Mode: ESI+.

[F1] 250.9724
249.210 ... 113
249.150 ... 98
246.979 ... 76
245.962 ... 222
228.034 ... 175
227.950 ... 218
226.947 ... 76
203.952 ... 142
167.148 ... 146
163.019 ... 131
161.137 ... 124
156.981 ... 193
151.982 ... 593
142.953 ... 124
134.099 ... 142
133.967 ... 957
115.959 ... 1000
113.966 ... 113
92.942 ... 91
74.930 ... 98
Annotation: Likely inorganic or metal-containing ion. Estimated probability 0.80. Retention 11.4 min.

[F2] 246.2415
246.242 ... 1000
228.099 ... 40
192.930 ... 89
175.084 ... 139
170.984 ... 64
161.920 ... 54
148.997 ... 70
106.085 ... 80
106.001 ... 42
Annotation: Best ion formula, uncertain: C14H32NO2+. A better scan would help confirm this. Retention 11.5 min.

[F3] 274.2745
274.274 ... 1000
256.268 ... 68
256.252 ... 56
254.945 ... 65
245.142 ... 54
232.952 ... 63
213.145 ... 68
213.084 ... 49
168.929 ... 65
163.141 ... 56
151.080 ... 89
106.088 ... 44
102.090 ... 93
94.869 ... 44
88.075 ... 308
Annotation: Composition C16H36NO2+; not identified further. Retention 11.6 min.

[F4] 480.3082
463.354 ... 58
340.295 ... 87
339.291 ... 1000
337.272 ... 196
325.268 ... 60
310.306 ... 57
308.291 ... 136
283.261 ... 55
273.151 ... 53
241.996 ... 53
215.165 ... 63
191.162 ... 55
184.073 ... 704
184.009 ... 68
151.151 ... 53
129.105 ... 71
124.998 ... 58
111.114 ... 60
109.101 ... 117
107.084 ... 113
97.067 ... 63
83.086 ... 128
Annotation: Composition C23H47NO7P+; not identified further. Class: Glycerophospholipids. Estimated probability 0.99. Retention 11.6 min.
Assigned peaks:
- m/z 83.086 C6H11+
- m/z 107.084 C8H11+
- m/z 109.101 C8H13+
- m/z 124.998 C2H6O4P+
- m/z 184.073 C5H15NO4P+
- m/z 283.261 C18H35O2+ (loss of C5H12NO5P)
- m/z 337.272 C21H37O3+ (loss of C2H10NO4P)

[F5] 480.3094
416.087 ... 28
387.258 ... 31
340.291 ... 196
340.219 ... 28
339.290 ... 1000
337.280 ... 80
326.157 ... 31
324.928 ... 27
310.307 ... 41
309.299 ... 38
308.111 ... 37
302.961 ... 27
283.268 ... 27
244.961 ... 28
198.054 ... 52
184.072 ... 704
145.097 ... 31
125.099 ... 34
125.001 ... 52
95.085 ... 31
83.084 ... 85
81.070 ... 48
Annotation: Composition C23H47NO7P+; not identified further. Class: Glycerophospholipids. A better scan would help confirm this. Estimated probability 0.96. Retention 11.6 min.
Assigned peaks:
- m/z 81.070 C6H9+
- m/z 83.084 C6H11+
- m/z 184.072 C5H15NO4P+
- m/z 310.307 C20H40NO+ (loss of C3H7O6P)
- m/z 339.290 C21H39O3+ (loss of C2H8NO4P)

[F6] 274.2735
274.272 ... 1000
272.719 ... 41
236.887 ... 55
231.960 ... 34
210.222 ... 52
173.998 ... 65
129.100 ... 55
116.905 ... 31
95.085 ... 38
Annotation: Best ion formula, uncertain: C16H36NO2+. Retention 11.6 min.

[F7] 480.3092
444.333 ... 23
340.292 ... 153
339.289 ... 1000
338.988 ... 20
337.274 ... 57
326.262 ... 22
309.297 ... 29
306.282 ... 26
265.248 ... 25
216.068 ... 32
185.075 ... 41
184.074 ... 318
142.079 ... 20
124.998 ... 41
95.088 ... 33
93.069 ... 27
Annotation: Composition C23H47NO7P+; not identified further. Class: Glycerophospholipids. A better scan would help confirm this. Estimated probability 0.96. Retention 11.6 min.
Assigned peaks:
- m/z 337.274 C21H37O3+ (loss of C2H10NO4P)
- m/z 339.289 C21H39O3+ (loss of C2H8NO4P)

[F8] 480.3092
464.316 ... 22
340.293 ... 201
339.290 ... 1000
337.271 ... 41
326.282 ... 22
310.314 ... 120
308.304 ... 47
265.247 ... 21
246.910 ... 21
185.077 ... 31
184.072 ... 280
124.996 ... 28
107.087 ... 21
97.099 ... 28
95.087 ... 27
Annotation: Composition C23H47NO7P+; not identified further. Class: Glycerophospholipids. A better scan would help confirm this. Estimated probability 0.96. Retention 11.6 min.
Assigned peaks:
- m/z 184.072 C5H15NO4P+
- m/z 337.271 C21H37O3+ (loss of C2H10NO4P)
- m/z 339.290 C21H39O3+ (loss of C2H8NO4P)

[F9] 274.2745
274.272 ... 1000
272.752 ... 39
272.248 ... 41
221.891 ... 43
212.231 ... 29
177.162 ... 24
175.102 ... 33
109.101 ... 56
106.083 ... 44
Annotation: Best ion formula, uncertain: C16H36NO2+. Retention 11.6 min.

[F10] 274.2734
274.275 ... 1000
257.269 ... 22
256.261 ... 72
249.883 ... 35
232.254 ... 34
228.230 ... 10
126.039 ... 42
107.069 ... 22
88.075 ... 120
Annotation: Mass differences fit H2O to 256.261. Low-mass fragments fit 88.075 C4H10NO+. No confident formula. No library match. Retention 11.6 min.

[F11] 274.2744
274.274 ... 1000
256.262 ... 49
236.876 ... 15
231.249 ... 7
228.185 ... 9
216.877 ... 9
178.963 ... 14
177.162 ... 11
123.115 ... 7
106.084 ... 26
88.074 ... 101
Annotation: Composition C16H36NO2+; not identified further. Retention 11.7 min.

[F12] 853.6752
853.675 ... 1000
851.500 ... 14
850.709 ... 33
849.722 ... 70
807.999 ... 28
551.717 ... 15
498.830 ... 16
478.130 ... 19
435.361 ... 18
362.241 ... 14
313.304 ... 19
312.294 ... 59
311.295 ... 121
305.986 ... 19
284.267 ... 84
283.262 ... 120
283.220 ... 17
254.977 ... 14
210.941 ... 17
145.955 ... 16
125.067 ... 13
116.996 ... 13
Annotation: Best ion formula, uncertain: C48H94NaO10+. This ion alone may not settle the call. Retention 11.7 min.

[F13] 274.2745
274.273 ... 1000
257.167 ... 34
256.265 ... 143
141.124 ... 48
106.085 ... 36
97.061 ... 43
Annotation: Best ion formula, uncertain: C16H36NO2+. Retention 11.7 min.

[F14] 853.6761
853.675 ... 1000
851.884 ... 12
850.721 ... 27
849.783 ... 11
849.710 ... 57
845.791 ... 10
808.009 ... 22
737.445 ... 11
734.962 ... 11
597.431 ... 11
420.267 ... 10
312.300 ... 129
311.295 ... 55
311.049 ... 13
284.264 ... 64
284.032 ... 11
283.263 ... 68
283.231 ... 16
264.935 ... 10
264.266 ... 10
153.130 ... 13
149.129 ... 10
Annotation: Best ion formula, uncertain: C48H94NaO10+. This ion alone may not settle the call. Retention 11.7 min.

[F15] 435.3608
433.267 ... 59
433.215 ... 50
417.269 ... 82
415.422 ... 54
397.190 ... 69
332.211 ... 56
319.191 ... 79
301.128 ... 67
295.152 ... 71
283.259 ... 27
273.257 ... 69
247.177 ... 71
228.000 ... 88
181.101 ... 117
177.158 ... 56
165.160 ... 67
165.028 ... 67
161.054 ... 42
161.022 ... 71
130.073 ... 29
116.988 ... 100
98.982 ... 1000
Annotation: Composition C24H52O4P+; not identified further. A better scan would help confirm this. Much of the strong signal is not assigned to this ion. Retention 11.7 min.

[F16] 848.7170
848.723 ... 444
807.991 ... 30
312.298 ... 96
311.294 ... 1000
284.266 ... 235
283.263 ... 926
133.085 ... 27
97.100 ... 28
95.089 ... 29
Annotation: [M+NH4]+ of C48H94O10; a weak lead is CCCCCCCCCCCCCCCCCC(=O)OCCOCCOCCOCCOCCOCCOCCOC(=O)CCCCCCCCCCCCCCC or something close to it. Class: Glycerolipids. Estimated probability 0.57. Retention 11.8 min.
Assigned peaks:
- m/z 283.263 C18H35O2+
- m/z 311.294 C20H39O2+
- m/z 848.723 C48H98NO10+ (precursor)
Structure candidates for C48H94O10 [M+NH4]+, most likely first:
- 0.57 CCCCCCCCCCCCCCCCCC(=O)OCCOCCOCCOCCOCCOCCOCCOC(=O)CCCCCCCCCCCCCCC
- 0.43 other

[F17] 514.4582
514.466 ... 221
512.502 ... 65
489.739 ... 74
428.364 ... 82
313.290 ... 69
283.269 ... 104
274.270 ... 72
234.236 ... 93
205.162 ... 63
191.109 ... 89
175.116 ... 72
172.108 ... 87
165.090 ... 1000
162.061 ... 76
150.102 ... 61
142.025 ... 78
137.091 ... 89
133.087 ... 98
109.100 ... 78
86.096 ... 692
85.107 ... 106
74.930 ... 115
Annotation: Low-mass fragments fit 109.100 C8H13+, 86.096 C5H12N+. Possible markers: 86.096 (leucine or isoleucine immonium). No confident formula. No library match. Retention 11.8 min.

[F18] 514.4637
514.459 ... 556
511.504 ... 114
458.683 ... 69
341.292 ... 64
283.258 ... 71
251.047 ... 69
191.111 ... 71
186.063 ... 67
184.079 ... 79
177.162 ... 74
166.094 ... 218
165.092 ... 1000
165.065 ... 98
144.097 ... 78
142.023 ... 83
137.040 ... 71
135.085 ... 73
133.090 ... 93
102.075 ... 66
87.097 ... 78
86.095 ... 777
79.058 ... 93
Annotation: Low-mass fragments fit 86.095 C5H12N+. Possible markers: 86.095 (leucine or isoleucine immonium). No confident formula. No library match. Retention 11.8 min.

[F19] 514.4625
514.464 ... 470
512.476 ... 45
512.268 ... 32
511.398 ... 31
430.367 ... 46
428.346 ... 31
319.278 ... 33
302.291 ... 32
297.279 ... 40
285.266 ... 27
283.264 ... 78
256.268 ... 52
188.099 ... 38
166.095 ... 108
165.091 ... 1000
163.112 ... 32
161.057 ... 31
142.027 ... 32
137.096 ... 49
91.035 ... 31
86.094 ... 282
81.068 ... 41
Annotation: Best ion formula, uncertain: C34H60NO2+. Estimated probability 0.58. Retention 11.9 min.
Assigned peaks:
- m/z 137.096 C9H13O+
- m/z 165.091 C10H13O2+
- m/z 297.279 C19H37O2+
- m/z 430.367 C28H48NO2+ (loss of C6H12)
- m/z 514.464 C34H60NO2+ (precursor)

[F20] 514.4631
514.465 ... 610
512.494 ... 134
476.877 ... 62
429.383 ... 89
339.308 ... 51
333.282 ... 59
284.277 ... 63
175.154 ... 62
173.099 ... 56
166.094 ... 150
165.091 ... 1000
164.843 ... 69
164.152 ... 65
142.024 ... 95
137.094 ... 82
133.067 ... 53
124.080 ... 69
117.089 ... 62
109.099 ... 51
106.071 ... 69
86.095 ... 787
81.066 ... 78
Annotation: Low-mass fragments fit 86.095 C5H12N+. Possible markers: 86.095 (leucine or isoleucine immonium). Candidate ion formulas, none certain: C34H60NO2+, score 0.19. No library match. Retention 11.9 min.

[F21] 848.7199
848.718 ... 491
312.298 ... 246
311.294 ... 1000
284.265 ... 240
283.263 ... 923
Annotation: [M+NH4]+ of C48H94O10; a weak lead is CCCCCCCCCCCCCCCCCC(=O)OCCOCCOCCOCCOCCOCCOCCOC(=O)CCCCCCCCCCCCCCC or something close to it. Class: Glycerolipids. Estimated probability 0.57. Retention 12.0 min.
Assigned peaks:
- m/z 283.263 C18H35O2+
- m/z 311.294 C20H39O2+
- m/z 848.718 C48H98NO10+ (precursor)
Structure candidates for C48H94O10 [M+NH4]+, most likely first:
- 0.57 CCCCCCCCCCCCCCCCCC(=O)OCCOCCOCCOCCOCCOCCOCCOC(=O)CCCCCCCCCCCCCCC
- 0.43 other

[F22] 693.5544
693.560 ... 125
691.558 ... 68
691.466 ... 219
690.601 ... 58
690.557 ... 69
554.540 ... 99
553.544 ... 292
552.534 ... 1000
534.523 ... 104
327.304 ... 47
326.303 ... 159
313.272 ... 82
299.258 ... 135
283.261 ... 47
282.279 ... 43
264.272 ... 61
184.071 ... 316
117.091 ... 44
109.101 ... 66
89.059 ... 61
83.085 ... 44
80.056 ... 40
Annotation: Best ion formula, uncertain: C37H78N2O7P+. Estimated probability 0.58. Retention 12.0 min.
Assigned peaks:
- m/z 83.085 C6H11+
- m/z 109.101 C8H13+
- m/z 117.091 C6H13O2+
- m/z 184.071 C9H12O4+•
- m/z 282.279 C18H36NO+
- m/z 283.261 C18H35O2+
- m/z 299.258 C18H35O3+
- m/z 313.272 C19H37O3+
- m/z 326.303 C20H40NO2+
- m/z 534.523 C35H68NO2+ (loss of C2H10NO5P)
- m/z 552.534 C35H70NO3+ (loss of C2H8NO4P)

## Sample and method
Organism or sample type: Homo sapiens
Mass spectrometer: maXis
This injection: method: maXis QTOF LC-MS
Dataset: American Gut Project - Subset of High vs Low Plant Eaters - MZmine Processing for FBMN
